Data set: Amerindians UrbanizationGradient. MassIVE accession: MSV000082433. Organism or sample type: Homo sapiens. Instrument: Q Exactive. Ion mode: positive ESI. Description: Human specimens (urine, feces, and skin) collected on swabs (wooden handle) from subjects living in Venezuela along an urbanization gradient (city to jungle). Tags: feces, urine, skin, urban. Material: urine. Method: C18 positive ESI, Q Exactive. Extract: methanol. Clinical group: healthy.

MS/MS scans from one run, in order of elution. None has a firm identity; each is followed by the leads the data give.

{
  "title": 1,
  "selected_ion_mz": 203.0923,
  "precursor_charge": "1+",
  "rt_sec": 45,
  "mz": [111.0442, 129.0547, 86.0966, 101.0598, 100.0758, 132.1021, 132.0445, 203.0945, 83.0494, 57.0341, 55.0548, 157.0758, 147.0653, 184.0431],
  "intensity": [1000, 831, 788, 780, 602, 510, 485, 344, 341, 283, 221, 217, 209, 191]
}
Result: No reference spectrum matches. No formula scored well. Mass differences fit C6H10O4 to 57.0341. Low-mass fragments fit 157.0758 C10H9N2+, 129.0547 C6H9O3+, 111.0442 C6H7O2+, 101.0598 C5H9O2+, 100.0758 C5H10NO+, 83.0494 C5H7O+, 57.0341 C3H5O+, 55.0548 C4H7+.

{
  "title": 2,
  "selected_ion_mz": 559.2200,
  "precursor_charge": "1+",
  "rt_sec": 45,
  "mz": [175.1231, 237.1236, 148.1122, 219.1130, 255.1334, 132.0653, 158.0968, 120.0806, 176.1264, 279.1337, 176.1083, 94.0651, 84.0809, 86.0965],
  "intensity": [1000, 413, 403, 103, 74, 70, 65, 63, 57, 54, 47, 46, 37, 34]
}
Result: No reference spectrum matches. No formula scored well. Low-mass fragments fit 158.0968 C11H12N+, 148.1122 C10H14N+, 132.0653 C5H10NO3+, 120.0806 C8H10N+.

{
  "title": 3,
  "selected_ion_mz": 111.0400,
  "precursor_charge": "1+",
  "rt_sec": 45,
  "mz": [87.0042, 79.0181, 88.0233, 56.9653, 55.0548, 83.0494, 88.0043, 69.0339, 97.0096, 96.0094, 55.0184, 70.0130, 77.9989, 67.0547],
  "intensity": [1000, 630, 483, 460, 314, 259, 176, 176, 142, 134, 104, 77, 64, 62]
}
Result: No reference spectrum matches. No formula scored well.

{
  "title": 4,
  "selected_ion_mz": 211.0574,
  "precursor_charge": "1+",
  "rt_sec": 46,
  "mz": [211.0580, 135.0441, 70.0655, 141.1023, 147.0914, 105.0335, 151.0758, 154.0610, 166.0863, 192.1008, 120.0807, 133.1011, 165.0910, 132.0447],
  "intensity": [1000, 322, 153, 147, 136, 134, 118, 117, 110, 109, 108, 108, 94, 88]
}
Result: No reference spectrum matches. No formula scored well. Low-mass fragments fit 154.0610 C6H8N3O2+.

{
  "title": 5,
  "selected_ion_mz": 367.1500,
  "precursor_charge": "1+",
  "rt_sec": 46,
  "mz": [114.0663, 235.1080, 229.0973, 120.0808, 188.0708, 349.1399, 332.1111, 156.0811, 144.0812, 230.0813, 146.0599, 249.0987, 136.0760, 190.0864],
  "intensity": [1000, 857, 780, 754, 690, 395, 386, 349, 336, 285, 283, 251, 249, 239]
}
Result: The ion is C17H23N2O7+.
Fragment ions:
  120.0808 = C8H10N+
  136.0760 = C8H10NO+
  144.0812 = C10H10N+
  146.0599 = C9H8NO+
  156.0811 = C11H10N+
  188.0708 = C11H10NO2+
  190.0864 = C11H12NO2+
  229.0973 = C13H13N2O2+
  230.0813 = C13H12NO3+
  235.1080 = C12H15N2O3+
  249.0987 = C13H15NO4+•
  349.1399 = C17H21N2O6+

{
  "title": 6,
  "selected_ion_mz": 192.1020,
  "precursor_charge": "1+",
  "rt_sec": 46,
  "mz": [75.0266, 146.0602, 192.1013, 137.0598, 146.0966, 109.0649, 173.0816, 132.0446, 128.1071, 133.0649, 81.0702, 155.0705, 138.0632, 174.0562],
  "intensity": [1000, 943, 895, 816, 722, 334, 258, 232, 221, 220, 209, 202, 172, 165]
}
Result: The ion is C11H14NO2+.
Fragment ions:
  81.0702 = C6H9+
  109.0649 = C7H9O+
  132.0446 = C8H6NO+
  133.0649 = C9H9O+
  137.0598 = C8H9O2+
  146.0602 = C9H8NO+
  146.0966 = C10H12N+
  192.1013 = precursor

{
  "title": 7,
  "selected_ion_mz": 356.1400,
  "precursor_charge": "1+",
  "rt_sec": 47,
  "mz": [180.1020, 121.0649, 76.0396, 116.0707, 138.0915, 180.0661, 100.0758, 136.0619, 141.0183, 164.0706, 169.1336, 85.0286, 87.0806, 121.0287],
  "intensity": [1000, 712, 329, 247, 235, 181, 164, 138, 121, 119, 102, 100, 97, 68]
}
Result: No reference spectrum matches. No formula scored well. Low-mass fragments fit 138.0915 C8H12NO+, 136.0619 C5H6N5+, 121.0649 C8H9O+, 116.0707 C5H10NO2+, 100.0758 C5H10NO+, 87.0806 C5H11O+, 85.0286 C4H5O2+, 76.0396 C2H6NO2+.

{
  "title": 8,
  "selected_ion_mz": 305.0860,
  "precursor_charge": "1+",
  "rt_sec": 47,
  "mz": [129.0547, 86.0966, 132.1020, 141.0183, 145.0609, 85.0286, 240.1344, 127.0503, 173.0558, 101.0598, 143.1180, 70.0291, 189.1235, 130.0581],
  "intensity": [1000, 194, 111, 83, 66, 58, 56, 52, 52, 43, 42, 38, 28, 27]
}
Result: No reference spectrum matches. No formula scored well. Mass differences fit C6H8O6 to 129.0547. Low-mass fragments fit 173.0558 C6H9N2O4+, 145.0609 C5H9N2O3+, 129.0547 C6H9O3+, 127.0503 C5H7N2O2+, 86.0966 C5H12N+, 85.0286 C4H5O2+. Possible markers: 86.0966 (leucine or isoleucine immonium).

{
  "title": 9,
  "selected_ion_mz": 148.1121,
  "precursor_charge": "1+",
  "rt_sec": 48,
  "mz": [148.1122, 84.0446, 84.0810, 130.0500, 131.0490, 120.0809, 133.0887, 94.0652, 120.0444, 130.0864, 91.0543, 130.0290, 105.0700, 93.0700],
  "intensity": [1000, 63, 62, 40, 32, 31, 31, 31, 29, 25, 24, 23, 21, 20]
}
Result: The ion is C10H14N+. A better scan would help confirm this.

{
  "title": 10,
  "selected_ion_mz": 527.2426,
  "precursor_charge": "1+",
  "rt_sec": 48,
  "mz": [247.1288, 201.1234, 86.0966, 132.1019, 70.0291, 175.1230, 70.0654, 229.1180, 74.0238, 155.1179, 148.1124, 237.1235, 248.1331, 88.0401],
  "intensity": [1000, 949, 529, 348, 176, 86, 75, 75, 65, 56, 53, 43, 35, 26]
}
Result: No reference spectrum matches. Ranked ion formulas (unconfirmed): C25H39N2O8S+ (score 0.46, explains 97%). Low-mass fragments fit 148.1124 C10H14N+, 132.1019 C6H14NO2+, 86.0966 C5H12N+, 74.0238 C2H4NO2+, 70.0654 C4H8N+, 70.0291 C3H4NO+. Possible markers: 86.0966 (leucine or isoleucine immonium).

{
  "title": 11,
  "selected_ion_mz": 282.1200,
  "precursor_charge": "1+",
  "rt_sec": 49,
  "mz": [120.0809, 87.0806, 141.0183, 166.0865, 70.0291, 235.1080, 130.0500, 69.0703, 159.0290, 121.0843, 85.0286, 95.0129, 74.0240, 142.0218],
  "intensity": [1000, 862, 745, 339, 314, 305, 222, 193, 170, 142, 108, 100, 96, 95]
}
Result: Tentative composition C11H16N5O4+. A better scan would help confirm this.
Fragment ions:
  69.0703 = C5H9+
  70.0291 = C3H4NO+
  74.0240 = C2H4NO2+
  85.0286 = C4H5O2+
  87.0806 = C5H11O+
  95.0129 = C5H3O2+
  120.0809 = C8H10N+
  130.0500 = C5H8NO3+
  141.0183 = C6H5O4+
  166.0865 = C9H12NO2+

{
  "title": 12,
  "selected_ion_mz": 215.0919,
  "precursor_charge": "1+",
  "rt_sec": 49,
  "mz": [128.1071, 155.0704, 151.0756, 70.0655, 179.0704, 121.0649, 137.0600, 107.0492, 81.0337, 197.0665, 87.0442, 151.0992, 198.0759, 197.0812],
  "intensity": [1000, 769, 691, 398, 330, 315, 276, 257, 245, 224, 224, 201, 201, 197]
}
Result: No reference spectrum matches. No formula scored well. Mass differences fit H2O to 197.0812, 2 H2O to 179.0704, C2H4O2 to 155.0704, CH2O2 + H2O to 151.0756. Low-mass fragments fit 155.0704 C8H11O3+, 121.0649 C8H9O+, 107.0492 C7H7O+, 87.0442 C4H7O2+, 81.0337 C5H5O+, 70.0655 C4H8N+. Possible markers: 70.0655 (proline immonium).

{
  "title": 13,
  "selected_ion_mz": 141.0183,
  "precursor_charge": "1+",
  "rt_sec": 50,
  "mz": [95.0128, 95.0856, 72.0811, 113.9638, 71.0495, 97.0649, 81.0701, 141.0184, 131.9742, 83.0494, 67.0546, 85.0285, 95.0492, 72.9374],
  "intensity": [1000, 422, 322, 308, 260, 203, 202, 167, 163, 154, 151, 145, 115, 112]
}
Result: Ion C6H5O4+, likely [M+H]+ of C6H4O4; structure open. Some main peaks are unassigned, so the spectrum may be mixed.

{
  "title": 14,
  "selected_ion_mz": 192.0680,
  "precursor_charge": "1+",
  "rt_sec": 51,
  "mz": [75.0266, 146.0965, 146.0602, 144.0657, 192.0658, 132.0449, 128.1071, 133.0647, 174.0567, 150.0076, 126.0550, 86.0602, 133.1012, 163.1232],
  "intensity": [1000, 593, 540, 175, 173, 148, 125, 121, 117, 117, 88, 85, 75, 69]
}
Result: The ion is C7H14NO3S+. A better scan would help confirm this.

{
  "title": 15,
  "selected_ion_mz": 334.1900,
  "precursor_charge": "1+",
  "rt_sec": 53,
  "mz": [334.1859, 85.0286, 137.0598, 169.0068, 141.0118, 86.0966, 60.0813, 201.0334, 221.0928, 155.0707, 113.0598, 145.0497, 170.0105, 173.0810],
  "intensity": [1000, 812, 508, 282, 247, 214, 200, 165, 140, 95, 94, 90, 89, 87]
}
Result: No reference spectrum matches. No formula scored well. Low-mass fragments fit 155.0707 C8H11O3+, 113.0598 C6H9O2+, 86.0966 C5H12N+, 85.0286 C4H5O2+, 60.0813 C3H10N+. Possible markers: 86.0966 (leucine or isoleucine immonium), 85.0286 (the acylcarnitine marker).

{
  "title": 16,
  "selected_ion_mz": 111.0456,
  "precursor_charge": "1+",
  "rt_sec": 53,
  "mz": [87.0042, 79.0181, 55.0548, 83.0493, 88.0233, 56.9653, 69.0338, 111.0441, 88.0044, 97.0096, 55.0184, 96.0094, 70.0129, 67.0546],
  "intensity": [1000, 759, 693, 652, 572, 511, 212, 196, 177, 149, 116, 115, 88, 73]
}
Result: The ion is C6H7O2+.

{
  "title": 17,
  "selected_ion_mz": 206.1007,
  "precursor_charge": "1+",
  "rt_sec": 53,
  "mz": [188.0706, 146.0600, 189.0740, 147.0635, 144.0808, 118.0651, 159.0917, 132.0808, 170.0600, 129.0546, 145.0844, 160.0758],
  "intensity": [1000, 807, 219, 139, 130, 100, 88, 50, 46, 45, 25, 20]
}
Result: Likely Tryptophan, NC(Cc1c[nH]c2ccccc12)C(=O)O (C11H12N2O2, [M+H]+). Likely class: Indoles and derivatives. What was isolated is the M+1 isotope of that ion.

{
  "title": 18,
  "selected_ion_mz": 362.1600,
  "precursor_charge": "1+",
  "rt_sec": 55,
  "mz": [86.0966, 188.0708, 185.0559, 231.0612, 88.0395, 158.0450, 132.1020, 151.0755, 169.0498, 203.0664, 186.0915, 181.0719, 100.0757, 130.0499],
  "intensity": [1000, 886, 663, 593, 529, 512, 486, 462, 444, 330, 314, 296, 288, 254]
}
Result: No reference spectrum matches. No formula scored well. Low-mass fragments fit 132.1020 C6H14NO2+, 130.0499 C5H8NO3+, 100.0757 C5H10NO+, 88.0395 C3H6NO2+, 86.0966 C5H12N+. Possible markers: 86.0966 (leucine or isoleucine immonium).

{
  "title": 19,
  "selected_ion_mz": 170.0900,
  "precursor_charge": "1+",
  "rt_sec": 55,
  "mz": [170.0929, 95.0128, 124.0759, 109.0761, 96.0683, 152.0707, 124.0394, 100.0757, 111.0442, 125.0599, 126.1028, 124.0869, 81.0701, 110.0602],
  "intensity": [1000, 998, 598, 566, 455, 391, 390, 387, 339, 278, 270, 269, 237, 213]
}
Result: Ion C7H12N3O2+, likely [M+H]+ of C7H11N3O2; structure open.
Possible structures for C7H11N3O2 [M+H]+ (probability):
  1-Methyl-L-histidine, Cn1cnc(CC(N)C(=O)O)c1: 0.09
  3-methylhistidine, Cn1cncc1CC(N)C(=O)O: 0.03
  not listed: 0.88
Fragment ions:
  81.0701 = C6H9+
  95.0128 = C5H3O2+
  100.0757 = C5H10NO+
  109.0761 = C6H9N2+
  110.0602 = C6H8NO+
  111.0442 = C6H7O2+
  124.0394 = C6H6NO2+
  124.0869 = C6H10N3+
  126.1028 = C6H12N3+
  170.0929 = precursor

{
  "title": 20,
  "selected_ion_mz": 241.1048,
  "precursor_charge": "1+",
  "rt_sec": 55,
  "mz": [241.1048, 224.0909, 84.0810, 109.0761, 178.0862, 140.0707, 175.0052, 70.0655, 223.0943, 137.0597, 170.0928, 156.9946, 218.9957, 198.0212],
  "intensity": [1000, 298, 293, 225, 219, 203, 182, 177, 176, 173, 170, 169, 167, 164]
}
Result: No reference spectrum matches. No formula scored well. Mass differences fit H2O to 223.0943. Low-mass fragments fit 109.0761 C6H9N2+, 84.0810 C5H10N+, 70.0655 C4H8N+. Possible markers: 84.0810 (lysine or pipecolate immonium), 70.0655 (proline immonium).

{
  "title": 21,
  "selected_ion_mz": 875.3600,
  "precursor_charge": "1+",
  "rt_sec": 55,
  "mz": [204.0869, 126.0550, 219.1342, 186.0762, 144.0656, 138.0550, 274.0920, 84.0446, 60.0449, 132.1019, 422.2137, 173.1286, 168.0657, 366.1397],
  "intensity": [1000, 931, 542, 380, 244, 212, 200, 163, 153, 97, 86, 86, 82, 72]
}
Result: Tentative composition C34H59N4O22+.
Fragment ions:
  60.0449 = C2H6NO+
  84.0446 = C4H6NO+
  126.0550 = C6H8NO2+
  132.1019 = C6H14NO2+
  138.0550 = C7H8NO2+
  144.0656 = C6H10NO3+
  168.0657 = C8H10NO3+
  173.1286 = C8H17N2O2+
  186.0762 = C8H12NO4+
  204.0869 = C8H14NO5+
  219.1342 = C9H19N2O4+
  274.0920 = C11H16NO7+
  366.1397 = C14H24NO10+

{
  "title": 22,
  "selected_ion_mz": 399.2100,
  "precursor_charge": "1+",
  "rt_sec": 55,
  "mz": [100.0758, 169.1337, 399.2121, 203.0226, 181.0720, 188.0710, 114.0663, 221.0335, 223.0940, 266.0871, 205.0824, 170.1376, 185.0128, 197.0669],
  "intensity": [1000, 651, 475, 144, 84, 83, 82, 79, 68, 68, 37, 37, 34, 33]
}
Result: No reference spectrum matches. No formula scored well. Low-mass fragments fit 169.1337 C9H17N2O+, 114.0663 C4H8N3O+, 100.0758 C5H10NO+.

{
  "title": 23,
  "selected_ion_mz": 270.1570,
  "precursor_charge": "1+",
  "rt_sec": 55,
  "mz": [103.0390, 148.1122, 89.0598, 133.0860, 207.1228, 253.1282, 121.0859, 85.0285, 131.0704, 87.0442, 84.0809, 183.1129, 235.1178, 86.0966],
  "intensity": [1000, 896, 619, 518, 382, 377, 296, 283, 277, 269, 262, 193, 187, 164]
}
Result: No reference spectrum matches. No formula scored well. Low-mass fragments fit 148.1122 C10H14N+, 133.0860 C6H13O3+, 121.0859 C5H13O3+, 89.0598 C4H9O2+, 86.0966 C5H12N+, 84.0809 C5H10N+. Possible markers: 133.0860 (polyethylene glycol unit), 89.0598 (polyethylene glycol unit), 86.0966 (leucine or isoleucine immonium).

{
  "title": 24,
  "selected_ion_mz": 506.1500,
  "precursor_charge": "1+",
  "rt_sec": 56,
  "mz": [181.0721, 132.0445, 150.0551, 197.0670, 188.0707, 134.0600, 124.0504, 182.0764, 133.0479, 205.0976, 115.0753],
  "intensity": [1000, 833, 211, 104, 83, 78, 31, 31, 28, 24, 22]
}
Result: Tentative composition C21H24N5O10+.
Possible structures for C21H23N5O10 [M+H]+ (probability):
  Cn1c(=O)c2c(ncn2CNc2ccccc2C(=O)OC2OC(C(=O)O)C(O)C(O)C2O)n(C)c1=O (in silico): 0.16
  not listed: 0.84
Fragment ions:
  132.0445 = C8H6NO+
  134.0600 = C8H8NO+
  150.0551 = C8H8NO2+
  181.0721 = C7H9N4O2+
  188.0707 = C11H10NO2+
  197.0670 = C7H9N4O3+

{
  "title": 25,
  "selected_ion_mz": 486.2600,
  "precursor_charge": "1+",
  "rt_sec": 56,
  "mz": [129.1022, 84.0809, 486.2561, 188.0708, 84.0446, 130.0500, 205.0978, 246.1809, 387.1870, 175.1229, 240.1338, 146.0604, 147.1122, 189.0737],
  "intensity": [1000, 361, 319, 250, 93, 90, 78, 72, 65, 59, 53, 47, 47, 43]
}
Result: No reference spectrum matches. Ranked ion formulas (unconfirmed): C26H36N3O6+ (score 0.41, explains 92%). Low-mass fragments fit 130.0500 C5H8NO3+, 84.0809 C5H10N+, 84.0446 C4H6NO+. Possible markers: 84.0809 (lysine or pipecolate immonium).

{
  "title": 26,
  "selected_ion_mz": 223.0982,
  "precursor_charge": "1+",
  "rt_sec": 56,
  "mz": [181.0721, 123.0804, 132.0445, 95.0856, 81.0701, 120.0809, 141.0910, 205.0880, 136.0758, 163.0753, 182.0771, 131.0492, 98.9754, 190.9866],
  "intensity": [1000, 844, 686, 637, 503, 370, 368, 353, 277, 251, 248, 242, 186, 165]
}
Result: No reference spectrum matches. No formula scored well. Mass differences fit H2O to 205.0880. Low-mass fragments fit 120.0809 C8H10N+, 95.0856 C7H11+, 81.0701 C6H9+. Possible markers: 120.0809 (phenylalanine immonium).

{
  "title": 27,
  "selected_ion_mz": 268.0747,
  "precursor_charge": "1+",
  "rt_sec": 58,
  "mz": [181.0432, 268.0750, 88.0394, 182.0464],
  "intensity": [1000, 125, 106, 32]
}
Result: Likely COc1ccc2nc(SCC(N)C(=O)O)[nH]c2c1 (C11H13N3O3S, [M+H]+).
Possible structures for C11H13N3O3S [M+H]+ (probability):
  COc1ccc2nc(SCC(N)C(=O)O)[nH]c2c1: 0.71
  not listed: 0.29
Fragment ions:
  88.0394 = C3H6NO2+
  181.0432 = C8H9N2OS+ (piece *Sc1nc2ccc(OC)cc2[nH]1)
  268.0750 = precursor

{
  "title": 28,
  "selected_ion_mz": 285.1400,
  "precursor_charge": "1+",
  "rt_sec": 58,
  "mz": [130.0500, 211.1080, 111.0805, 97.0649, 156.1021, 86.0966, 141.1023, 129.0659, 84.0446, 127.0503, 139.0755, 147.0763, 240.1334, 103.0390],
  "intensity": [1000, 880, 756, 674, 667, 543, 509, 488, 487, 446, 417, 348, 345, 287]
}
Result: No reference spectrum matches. No formula scored well. Low-mass fragments fit 156.1021 C8H14NO2+, 147.0763 C5H11N2O3+, 141.1023 C7H13N2O+, 129.0659 C5H9N2O2+, 127.0503 C5H7N2O2+, 86.0966 C5H12N+, 84.0446 C4H6NO+. Possible markers: 86.0966 (leucine or isoleucine immonium), 84.0446 (glutamate or glutamine fragment).

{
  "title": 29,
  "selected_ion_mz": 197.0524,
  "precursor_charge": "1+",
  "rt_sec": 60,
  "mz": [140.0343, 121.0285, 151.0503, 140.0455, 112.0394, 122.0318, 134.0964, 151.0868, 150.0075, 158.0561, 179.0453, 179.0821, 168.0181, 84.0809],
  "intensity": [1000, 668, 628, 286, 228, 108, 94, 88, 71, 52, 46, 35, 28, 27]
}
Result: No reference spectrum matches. No formula scored well. Low-mass fragments fit 112.0394 C5H6NO2+.
